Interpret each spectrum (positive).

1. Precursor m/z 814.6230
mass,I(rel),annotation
89.060,0.19,C4H9O2+
133.086,0.11,
177.112,0.03,
339.325,1.00,C22H43O2+
340.329,0.25,
Which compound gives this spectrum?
Likely formula C42H84O13 ([M+NH4]+, ion C42H88NO13+). (p = 0.84). RT = 6.2 min.
Candidates for C42H84O13 [M+NH4]+, with the chance of each: CCCCCCCCCCCCCCCCCCCC(=O)OCCOCCOCCOCCOCCOCCOCCOCCOCCOCCOCCO (in silico), p=19%; not listed, p=81%

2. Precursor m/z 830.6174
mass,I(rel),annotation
87.045,0.04,C4H7O2+
89.060,0.15,C4H9O2+
133.086,0.10,
311.294,1.00,C20H39O2+
312.297,0.18,
Identity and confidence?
[M+NH4]+ of C42H84O14; probably CCCCCCCCCCCCCCCCCC(=O)OCCOCCOCCOCCOCCOCCOCCOCCOCCOCCOCCOCCO or a near isomer. Likely class: Fatty Acyls. (p = 0.72). RT = 6.1 min.
Candidates for C42H84O14 [M+NH4]+, with the chance of each: CCCCCCCCCCCCCCCCCC(=O)OCCOCCOCCOCCOCCOCCOCCOCCOCCOCCOCCOCCO, p=72%; not listed, p=28%

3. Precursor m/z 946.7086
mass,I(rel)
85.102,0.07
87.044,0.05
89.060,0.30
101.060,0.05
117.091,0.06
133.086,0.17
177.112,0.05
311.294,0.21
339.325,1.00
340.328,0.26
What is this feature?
Fragments with one fitting formula: 117.091 C6H13O2+, 89.060 C4H9O2+, 85.102 C6H13+. Commonly read as 89.060 (polyethylene glycol unit), though other structures fit. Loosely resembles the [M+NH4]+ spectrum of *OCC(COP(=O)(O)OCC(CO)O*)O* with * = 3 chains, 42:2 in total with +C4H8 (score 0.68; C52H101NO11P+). RT = 6.2 min

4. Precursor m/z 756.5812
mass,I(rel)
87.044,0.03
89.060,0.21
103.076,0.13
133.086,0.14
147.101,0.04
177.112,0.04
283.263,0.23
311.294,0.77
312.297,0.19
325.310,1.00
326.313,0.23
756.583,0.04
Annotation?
Fragments with one fitting formula: 103.076 C5H11O2+, 89.060 C4H9O2+. Commonly read as 89.060 (polyethylene glycol unit), though other structures fit. Ranked ion formulas (unconfirmed): C39H82NO12+, score 0.25. RT = 6.1 min

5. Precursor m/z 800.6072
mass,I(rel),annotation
81.070,0.06,C6H9+
83.086,0.03,
85.102,0.03,
87.045,0.10,C4H7O2+
89.060,0.34,C4H9O2+
95.086,0.07,C7H11+
97.101,0.03,
101.060,0.04,
103.039,0.04,C4H7O3+
103.076,0.14,C5H11O2+
109.101,0.04,
117.091,0.07,C6H13O2+
121.101,0.04,C9H13+
131.071,0.03,
133.086,0.20,
135.117,0.03,
147.101,0.04,
177.112,0.06,C8H17O4+
283.263,0.49,C18H35O2+
311.294,0.90,C20H39O2+
312.297,0.20,
325.310,1.00,C21H41O2+
326.313,0.24,
425.413,0.04,C31H53+
800.609,0.04,precursor
What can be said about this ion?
Likely formula C41H82O13 ([M+NH4]+, ion C41H86NO13+). (p = 0.85). RT = 6.1 min

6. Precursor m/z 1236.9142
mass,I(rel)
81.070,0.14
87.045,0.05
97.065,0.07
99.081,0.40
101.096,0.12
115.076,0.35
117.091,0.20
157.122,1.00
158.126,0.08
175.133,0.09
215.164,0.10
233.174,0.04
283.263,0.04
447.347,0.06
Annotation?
Fragments with one fitting formula: 117.091 C6H13O2+, 115.076 C6H11O2+, 101.096 C6H13O+, 99.081 C6H11O+, 97.065 C6H9O+, 81.070 C6H9+. RT = 6.2 min

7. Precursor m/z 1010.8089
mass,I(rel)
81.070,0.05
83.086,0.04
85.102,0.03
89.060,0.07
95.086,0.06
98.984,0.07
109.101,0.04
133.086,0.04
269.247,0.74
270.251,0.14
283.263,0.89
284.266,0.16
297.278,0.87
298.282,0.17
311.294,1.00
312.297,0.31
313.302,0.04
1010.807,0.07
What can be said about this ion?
Fragments with one fitting formula: 95.086 C7H11+, 89.060 C4H9O2+. RT = 6.2 min

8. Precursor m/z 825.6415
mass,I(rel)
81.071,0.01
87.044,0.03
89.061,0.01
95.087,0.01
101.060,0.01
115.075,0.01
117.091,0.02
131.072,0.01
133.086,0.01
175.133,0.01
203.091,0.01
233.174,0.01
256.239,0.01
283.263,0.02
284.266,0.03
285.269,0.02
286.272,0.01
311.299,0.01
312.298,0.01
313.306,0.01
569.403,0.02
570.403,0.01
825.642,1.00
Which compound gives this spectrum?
Fragments with one fitting formula: 117.091 C6H13O2+, 115.075 C6H11O2+, 101.060 C5H9O2+, 87.044 C4H7O2+. RT = 6.2 min

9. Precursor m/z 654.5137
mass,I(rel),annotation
89.060,0.11,
133.086,0.07,
311.294,1.00,C20H39O2+
312.297,0.24,
Annotation?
[M+NH4]+ of C34H68O10; probably CCCCCCCCCCCCCCCCCC(=O)OCCOCCOCCOCCOCCOCCOCCOCCO or a near isomer. (p = 0.74). RT = 6.2 min.
Candidates for C34H68O10 [M+NH4]+, with the chance of each: CCCCCCCCCCCCCCCCCC(=O)OCCOCCOCCOCCOCCOCCOCCOCCO, p=74%; not listed, p=26%

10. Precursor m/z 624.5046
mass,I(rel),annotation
89.060,0.12,
103.076,0.06,C5H11O2+
133.086,0.08,
283.263,0.33,C18H35O2+
311.294,0.78,C20H39O2+
312.297,0.20,
325.310,1.00,C21H41O2+
326.313,0.26,
Identity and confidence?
Likely formula C33H66O9 ([M+NH4]+, ion C33H70NO9+). (p = 0.87). RT = 6.1 min.
Candidates for C33H66O9 [M+NH4]+, with the chance of each: CCCCCCCCCCCCCCCCCC(=O)OCCOCCOCCOCCOCCOCCOCCOC, p=30%; CCCCCCCCCCCCCCCCCCC(=O)OCCOCCOCCOCCOCCOCCOCCO (in silico), p=5%; not listed, p=65%

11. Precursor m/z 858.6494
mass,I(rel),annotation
89.060,0.19,C4H9O2+
133.086,0.13,
177.112,0.04,
339.325,1.00,C22H43O2+
340.328,0.25,
Annotation?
Likely formula C44H88O14 ([M+NH4]+, ion C44H92NO14+). (p = 0.88). RT = 6.2 min.
Candidates for C44H88O14 [M+NH4]+, with the chance of each: CCCCCCCCCCCCCCCCCCCC(=O)OCCOCCOCCOCCOCCOCCOCCOCCOCCOCCOCCOCCO (in silico), p=18%; CCCCCCCCC=CCCCCCCCCOCCOCCOCCOCCOCCOCCOCCOCCOCCOCCOCCOCCOCCO (in silico), p=3%; not listed, p=79%

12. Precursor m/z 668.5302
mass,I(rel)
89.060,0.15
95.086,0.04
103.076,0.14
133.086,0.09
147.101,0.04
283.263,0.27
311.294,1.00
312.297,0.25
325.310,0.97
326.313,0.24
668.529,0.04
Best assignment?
Fragments with one fitting formula: 103.076 C5H11O2+, 89.060 C4H9O2+. Commonly read as 89.060 (polyethylene glycol unit), though other structures fit. Ranked ion formulas (unconfirmed): C35H74NO10+, score 0.23. RT = 6.1 min

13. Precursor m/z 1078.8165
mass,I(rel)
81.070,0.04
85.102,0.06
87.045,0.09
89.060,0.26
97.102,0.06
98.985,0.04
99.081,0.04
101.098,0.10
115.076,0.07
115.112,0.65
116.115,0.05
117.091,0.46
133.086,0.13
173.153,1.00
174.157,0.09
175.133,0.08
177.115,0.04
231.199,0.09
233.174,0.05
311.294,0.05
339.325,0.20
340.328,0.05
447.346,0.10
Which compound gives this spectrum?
Fragments with one fitting formula: 117.091 C6H13O2+, 115.112 C7H15O+, 115.076 C6H11O2+, 97.102 C7H13+, 89.060 C4H9O2+, 85.102 C6H13+. Commonly read as 89.060 (polyethylene glycol unit), though other structures fit. RT = 6.2 min

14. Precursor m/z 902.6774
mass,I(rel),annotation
87.044,0.03,
89.060,0.27,C4H9O2+
133.086,0.13,
177.112,0.04,C8H17O4+
339.325,1.00,C22H43O2+
340.328,0.24,
Best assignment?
Tentatively CCCCCCCCCCCCCCCCCCCC(=O)OCCOCCOCCOCCOCCOCCOCCOCCOCCOCCOCCOCCOCCO or a related isomer (C46H92O15, [M+NH4]+). (p = 0.68). RT = 6.2 min.
Candidates for C46H92O15 [M+NH4]+, with the chance of each: CCCCCCCCCCCCCCCCCCCC(=O)OCCOCCOCCOCCOCCOCCOCCOCCOCCOCCOCCOCCOCCO, p=68%; not listed, p=32%

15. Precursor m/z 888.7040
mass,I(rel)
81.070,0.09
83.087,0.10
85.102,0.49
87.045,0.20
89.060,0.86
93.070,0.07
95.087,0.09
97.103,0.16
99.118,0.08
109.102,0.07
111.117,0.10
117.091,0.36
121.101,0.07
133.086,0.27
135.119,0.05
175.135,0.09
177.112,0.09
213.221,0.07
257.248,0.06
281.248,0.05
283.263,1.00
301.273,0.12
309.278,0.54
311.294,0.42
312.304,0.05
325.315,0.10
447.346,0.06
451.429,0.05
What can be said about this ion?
Fragments with one fitting formula: 121.101 C9H13+, 117.091 C6H13O2+, 111.117 C8H15+, 109.102 C8H13+, 93.070 C7H9+, 89.060 C4H9O2+, 87.045 C4H7O2+, 85.102 C6H13+, 81.070 C6H9+. Commonly read as 89.060 (polyethylene glycol unit), though other structures fit. RT = 6.1 min

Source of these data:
Organism or sample type: Homo sapiens
Acquired on: Q Exactive
Preparation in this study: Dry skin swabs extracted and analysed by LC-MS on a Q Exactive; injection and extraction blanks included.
Material: skin swab, left hip (dry swab)
Clinical group: post rupture
Time: 18 days since placement
Study: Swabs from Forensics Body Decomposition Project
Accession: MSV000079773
